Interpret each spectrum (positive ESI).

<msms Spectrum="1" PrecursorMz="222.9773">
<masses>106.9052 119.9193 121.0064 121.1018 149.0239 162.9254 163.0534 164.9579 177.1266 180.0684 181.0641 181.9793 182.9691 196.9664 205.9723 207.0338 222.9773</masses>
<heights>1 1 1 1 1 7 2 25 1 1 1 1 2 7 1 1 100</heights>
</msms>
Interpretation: Likely inorganic or metal-containing ion. RT = 85.8 min

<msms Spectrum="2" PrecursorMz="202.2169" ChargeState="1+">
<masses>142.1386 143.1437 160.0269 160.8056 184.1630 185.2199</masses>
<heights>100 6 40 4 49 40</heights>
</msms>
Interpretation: Ion formula probably C12H28NO+. Some main peaks are unassigned, so the spectrum may be mixed. RT = 86.1 min

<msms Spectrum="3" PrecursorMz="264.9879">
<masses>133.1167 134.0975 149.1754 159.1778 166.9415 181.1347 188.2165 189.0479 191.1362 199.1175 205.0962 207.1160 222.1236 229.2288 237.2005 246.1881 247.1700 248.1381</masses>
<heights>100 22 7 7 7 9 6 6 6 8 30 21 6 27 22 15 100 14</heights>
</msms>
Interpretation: Unassigned. RT = 87.1 min

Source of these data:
Organism or sample type: Homo sapiens
Acquired on: LTQ Orbitrap Velos
Time: 12 h
Material: primary lung fibroblasts
Treatment: mock infection (no virus)
Method: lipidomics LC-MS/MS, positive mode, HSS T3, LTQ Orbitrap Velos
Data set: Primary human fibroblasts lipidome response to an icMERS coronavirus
